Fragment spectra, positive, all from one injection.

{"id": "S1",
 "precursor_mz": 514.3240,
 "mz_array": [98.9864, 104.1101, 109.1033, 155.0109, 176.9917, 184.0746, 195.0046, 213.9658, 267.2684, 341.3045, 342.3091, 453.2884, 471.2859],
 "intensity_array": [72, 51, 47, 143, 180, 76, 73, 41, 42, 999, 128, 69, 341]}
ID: Tentatively the lipid LPE O-20:2 (C25H50NO6P, [M+Na]+). This scan alone may not settle the call. tR 7.7 min.
Peak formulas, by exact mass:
- 176.9917 C3H7NaO5P+
- 267.2684 C18H35O+
- 341.3045 C21H41O3+
- 471.2859 C23H45NaO6P+ (loss of C2H5N)

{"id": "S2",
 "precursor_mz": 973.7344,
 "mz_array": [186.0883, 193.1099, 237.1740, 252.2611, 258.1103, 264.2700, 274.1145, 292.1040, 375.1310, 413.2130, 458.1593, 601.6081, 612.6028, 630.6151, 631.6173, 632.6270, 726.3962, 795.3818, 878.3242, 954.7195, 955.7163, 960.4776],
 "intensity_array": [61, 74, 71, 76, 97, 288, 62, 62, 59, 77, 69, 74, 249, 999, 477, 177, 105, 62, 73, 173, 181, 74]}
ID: Lipid Hex2Cer 42:2;O2 (C54H101NO13, [M+H]+); chains and positions are not fixed. What was isolated is the M+1 isotope of that ion. tR 7.8 min.

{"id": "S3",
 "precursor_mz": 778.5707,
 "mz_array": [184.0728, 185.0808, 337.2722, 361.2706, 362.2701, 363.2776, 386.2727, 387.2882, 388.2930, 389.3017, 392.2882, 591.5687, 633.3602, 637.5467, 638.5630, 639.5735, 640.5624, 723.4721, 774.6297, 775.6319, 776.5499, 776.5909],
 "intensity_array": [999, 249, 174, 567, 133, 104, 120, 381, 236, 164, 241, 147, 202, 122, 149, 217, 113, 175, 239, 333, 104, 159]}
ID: Ion formula probably C45H81NO7P+. tR 7.8 min.
Peak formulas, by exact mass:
- 185.0808 C9H13O4+
- 337.2722 C21H37O3+
- 362.2701 C22H36NO3+
- 387.2882 C25H39O3+
- 591.5687 C39H75O3+
- 638.5630 C39H77NO3P+
- 639.5735 C43H75O3+

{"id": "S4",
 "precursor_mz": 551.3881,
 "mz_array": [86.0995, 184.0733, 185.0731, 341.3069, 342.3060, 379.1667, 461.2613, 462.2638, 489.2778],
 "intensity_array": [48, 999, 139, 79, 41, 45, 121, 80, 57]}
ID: Likely the lipid LPC 20:1 (C28H56NO7P, [M+H]+). What was isolated is the M+1 isotope of that ion. tR 7.4 min.

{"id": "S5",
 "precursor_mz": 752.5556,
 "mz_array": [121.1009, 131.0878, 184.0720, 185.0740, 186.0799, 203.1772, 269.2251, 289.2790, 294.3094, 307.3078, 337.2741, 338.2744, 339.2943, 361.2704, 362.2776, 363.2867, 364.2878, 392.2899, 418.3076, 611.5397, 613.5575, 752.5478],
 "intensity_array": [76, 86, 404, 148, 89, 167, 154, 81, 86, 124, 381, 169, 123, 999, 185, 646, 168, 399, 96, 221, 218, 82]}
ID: The ion is C43H79NO7P+. tR 7.8 min.

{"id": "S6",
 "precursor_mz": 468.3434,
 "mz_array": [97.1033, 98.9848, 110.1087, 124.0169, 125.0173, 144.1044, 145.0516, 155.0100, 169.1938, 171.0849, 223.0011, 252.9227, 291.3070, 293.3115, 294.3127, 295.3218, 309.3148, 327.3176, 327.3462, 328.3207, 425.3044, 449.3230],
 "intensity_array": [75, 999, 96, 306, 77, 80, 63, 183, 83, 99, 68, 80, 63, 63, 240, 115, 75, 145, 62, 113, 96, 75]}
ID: Ion formula probably C23H51NO6P+. tR 7.5 min.
Peak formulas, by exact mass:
- 98.9848 H4O4P+
- 124.0169 C2H7NO3P+
- 155.0100 C3H8O5P+
- 291.3070 C21H39+
- 309.3148 C21H41O+
- 328.3207 C20H42NO2+
- 425.3044 C21H46O6P+ (loss of C2H5N)

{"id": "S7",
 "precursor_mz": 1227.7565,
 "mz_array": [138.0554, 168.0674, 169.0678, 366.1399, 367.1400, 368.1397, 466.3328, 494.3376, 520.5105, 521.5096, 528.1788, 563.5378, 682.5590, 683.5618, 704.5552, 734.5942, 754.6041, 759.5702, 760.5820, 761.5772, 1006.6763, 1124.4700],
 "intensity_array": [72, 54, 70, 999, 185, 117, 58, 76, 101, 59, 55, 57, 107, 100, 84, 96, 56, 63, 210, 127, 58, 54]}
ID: Ion C60H111N2O23+, likely [M+H]+ of C60H110N2O23; structure open. tR 7.7 min.
Candidates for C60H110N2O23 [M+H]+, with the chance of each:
- Gb4Cer d18:1/16:0, CCCCCCCCCCCCCC=CC(O)C(COC1OC(CO)C(OC2OC(CO)C(OC3OC(CO)C(O)C(OC4OC(CO)C(O)C(O)C4NC(C)=O)C3O)C(O)C2O)C(O)C1O)NC(=O)CCCCCCCCCCCCCCC 10%
- GA1 d18:1/16:0, CCCCCCCCCCCCCC=CC(O)C(COC1OC(CO)C(OC2OC(CO)C(OC3OC(CO)C(O)C(OC4OC(CO)C(O)C(O)C4O)C3NC(C)=O)C(O)C2O)C(O)C1O)NC(=O)CCCCCCCCCCCCCCC 10%
- GA1 d20:1/14:0, CCCCCCCCCCCCCCCC=CC(O)C(COC1OC(CO)C(OC2OC(CO)C(OC3OC(CO)C(O)C(OC4OC(CO)C(O)C(O)C4O)C3NC(C)=O)C(O)C2O)C(O)C1O)NC(=O)CCCCCCCCCCCCC 5%
- CCCCCCCCCCCCCC=CC(O)C(COC1OC(CO)C(OC2OC(CO)C(O)C(OC3OC(CO)C(OC4OC(CO)C(O)C(O)C4O)C(O)C3NC(C)=O)C2O)C(O)C1O)NC(=O)CCCCCCCCCCCCCCC 4%
- CCCCCCCCCCCCCC=CC(O)C(COC1OC(CO)C(OC2OC(CO)C(O)C(OC3OC(CO)C(O)C(OC4OC(CO)C(O)C(O)C4O)C3NC(C)=O)C2O)C(O)C1O)NC(=O)CCCCCCCCCCCCCCC 3%
- none of these 68%
Peak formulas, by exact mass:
- 138.0554 C7H8NO2+
- 366.1399 C14H24NO10+
- 367.1400 C18H23O8+
- 466.3328 C30H44NO3+
- 734.5942 C44H80NO7+
- 754.6041 C40H84NO11+
- 759.5702 C41H79N2O10+
- 761.5772 C42H81O11+

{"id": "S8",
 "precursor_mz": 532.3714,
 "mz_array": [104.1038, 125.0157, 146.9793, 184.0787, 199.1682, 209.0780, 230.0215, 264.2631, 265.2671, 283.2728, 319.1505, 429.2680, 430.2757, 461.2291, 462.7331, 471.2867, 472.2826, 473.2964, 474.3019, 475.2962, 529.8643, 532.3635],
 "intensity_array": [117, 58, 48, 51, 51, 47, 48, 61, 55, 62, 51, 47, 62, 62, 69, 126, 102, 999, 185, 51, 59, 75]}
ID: The ion is C26H56NNaO6P+. tR 7.6 min.

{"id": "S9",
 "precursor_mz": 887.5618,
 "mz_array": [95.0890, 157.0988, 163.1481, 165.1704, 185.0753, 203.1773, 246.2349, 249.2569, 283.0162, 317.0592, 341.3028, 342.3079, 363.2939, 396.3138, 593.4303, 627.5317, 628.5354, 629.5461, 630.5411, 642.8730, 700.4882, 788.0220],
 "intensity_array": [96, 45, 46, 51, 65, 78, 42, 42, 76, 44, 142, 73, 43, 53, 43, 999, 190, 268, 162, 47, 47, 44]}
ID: Likely the lipid PI 38:4 (C47H83O13P, [M+H]+). tR 7.5 min.
Peak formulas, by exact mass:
- 163.1481 C12H19+
- 249.2569 C18H33+
- 283.0162 C15H8O4P+

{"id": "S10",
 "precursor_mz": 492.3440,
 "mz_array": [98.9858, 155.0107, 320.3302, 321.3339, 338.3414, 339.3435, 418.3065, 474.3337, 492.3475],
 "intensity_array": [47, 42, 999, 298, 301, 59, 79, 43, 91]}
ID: Likely the lipid LPE O-20:2 (C25H50NO6P, [M+H]+). tR 7.7 min.
Peak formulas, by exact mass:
- 155.0107 C3H8O5P+
- 320.3302 C22H42N+
- 338.3414 C22H44NO+
- 418.3065 C22H45NO4P+ (loss of C3H6O2)
- 474.3337 C25H49NO5P+ (loss of H2O)
- 492.3475 C25H51NO6P+ precursor

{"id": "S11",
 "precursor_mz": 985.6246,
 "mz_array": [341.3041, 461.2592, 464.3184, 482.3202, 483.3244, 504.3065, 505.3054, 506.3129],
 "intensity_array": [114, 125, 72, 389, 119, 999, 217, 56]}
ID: Ion formula probably C46H96N2NaO14P2+. tR 7.4 min.

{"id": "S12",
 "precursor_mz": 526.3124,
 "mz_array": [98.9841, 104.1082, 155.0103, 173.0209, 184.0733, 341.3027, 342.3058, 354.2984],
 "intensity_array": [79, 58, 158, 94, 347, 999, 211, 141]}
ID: The ion is C24H49NO9P+. tR 7.5 min.

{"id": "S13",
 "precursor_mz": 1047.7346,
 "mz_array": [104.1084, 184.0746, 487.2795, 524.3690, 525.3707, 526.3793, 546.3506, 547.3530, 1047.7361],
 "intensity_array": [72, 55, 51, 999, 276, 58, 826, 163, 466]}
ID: The ion is C52H109N2O14P2+. Another ion of the same compound would help confirm this. Much of the strong signal is not assigned to this ion. tR 7.4 min.

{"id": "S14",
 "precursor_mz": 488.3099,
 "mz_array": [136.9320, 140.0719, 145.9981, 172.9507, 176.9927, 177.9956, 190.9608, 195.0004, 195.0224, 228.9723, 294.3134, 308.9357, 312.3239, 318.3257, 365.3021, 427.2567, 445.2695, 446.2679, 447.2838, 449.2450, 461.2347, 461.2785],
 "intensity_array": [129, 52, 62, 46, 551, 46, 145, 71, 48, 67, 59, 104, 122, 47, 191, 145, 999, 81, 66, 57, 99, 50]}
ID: Tentatively the lipid LPE O-18:1 (C23H48NO6P, [M+Na]+). tR 7.6 min.
Peak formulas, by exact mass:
- 140.0719 C7H10NO2+
- 145.9981 C2H6NNaO3P+
- 176.9927 C3H7NaO5P+
- 365.3021 C21H42NaO3+
- 427.2567 C21H41NaO5P+ (loss of C2H7NO)
- 445.2695 C21H43NaO6P+ (loss of C2H5N)
- 446.2679 C20H42NNaO6P+ (loss of C3H6)
- 447.2838 C21H45NaO6P+ (loss of C2H3N)

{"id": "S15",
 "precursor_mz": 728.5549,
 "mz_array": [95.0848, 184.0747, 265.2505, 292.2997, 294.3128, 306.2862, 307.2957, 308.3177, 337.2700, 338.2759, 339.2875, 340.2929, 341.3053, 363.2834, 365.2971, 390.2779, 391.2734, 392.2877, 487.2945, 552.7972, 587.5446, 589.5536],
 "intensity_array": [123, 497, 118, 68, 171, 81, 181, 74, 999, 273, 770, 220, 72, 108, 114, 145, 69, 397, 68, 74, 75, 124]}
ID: The ion is C41H79NO7P+. tR 7.4 min.

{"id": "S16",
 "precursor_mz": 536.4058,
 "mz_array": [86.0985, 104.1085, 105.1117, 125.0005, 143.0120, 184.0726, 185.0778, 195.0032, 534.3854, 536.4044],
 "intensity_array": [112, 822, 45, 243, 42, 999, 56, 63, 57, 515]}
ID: Tentatively the lipid LPC O-20:1 (C28H58NO6P, [M+H]+). This scan alone may not settle the call. tR 7.7 min.
Peak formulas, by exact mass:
- 125.0005 C2H6O4P+
- 536.4044 C28H59NO6P+ precursor

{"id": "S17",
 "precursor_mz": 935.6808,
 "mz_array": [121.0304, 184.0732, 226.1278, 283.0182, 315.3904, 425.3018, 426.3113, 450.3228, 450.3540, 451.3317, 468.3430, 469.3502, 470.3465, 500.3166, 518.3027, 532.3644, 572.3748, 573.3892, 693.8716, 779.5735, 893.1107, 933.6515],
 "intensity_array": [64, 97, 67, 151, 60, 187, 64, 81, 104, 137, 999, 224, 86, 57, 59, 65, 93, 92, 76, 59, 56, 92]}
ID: The ion is C46H101N2O12P2+. This scan alone may not settle the call. tR 7.5 min.
Peak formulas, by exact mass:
- 226.1278 C8H20NO6+
- 450.3228 C26H44NO5+
- 518.3027 C22H50NO8P2+
- 532.3644 C24H55NO9P+
- 779.5735 C37H85N2O10P2+

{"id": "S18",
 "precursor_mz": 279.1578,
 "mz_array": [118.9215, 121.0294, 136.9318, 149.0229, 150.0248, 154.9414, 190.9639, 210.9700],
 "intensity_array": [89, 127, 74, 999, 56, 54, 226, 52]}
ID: Ion formula probably C16H23O4+. tR 7.3 min.
Candidates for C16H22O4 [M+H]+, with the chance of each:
- Dibutyl phthalate, CCCCOC(=O)c1ccccc1C(=O)OCCCC 20%
- Diisobutyl phthalate, CC(C)COC(=O)c1ccccc1C(=O)OCC(C)C 6%
- none of these 74%
Peak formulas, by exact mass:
- 121.0294 C7H5O2+
- 149.0229 C8H5O3+

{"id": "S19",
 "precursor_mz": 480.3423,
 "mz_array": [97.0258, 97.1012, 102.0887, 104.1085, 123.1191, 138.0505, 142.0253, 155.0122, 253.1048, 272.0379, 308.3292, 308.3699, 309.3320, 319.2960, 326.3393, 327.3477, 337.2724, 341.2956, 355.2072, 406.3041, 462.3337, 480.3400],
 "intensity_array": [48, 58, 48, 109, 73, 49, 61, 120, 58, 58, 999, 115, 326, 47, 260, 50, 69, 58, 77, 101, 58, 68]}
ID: Ion formula probably C24H51NO6P+. This scan alone may not settle the call. tR 7.8 min.

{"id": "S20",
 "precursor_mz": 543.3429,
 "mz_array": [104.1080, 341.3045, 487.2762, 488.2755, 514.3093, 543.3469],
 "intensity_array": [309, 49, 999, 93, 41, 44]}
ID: Tentatively the lipid LPS 18:0 (C24H48NO9P, [M+NH4]+). Another ion of the same compound would help confirm this. tR 7.4 min.
Peak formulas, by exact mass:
- 104.1080 C5H14NO+
- 341.3045 C21H41O3+
- 487.2762 C20H44N2O9P+ (loss of C4H8)
- 543.3469 C24H52N2O9P+ precursor

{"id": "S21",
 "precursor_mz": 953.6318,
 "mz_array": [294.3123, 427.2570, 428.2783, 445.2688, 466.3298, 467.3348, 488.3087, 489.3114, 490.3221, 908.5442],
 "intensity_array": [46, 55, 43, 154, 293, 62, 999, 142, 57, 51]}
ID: Ion formula probably C46H96N2NaO12P2+. tR 7.6 min.

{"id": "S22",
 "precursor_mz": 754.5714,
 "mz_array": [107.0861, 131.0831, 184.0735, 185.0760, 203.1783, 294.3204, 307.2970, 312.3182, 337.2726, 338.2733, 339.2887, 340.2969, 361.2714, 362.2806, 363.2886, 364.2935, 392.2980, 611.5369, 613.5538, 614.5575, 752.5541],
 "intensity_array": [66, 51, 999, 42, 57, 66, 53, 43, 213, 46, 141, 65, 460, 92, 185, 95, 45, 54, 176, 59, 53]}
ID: Ion formula probably C43H81NO7P+. tR 7.7 min.
Peak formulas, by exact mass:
- 107.0861 C8H11+
- 203.1783 C15H23+
- 337.2726 C21H37O3+
- 339.2887 C21H39O3+
- 362.2806 C19H41NO3P+
- 363.2886 C23H39O3+
- 392.2980 C27H38NO+
- 613.5538 C41H73O3+

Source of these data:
Source: Homo sapiens
Mass spectrometer: maXis
Sample metadata: clinical group: cystic fibrosis; extract: ethyl acetate and methanol; material: sputum; method: Bruker maXis Impact II, C18 reversed-phase LC-MS/MS
Dataset: Longitudinal CF Sputum Samples
Accession: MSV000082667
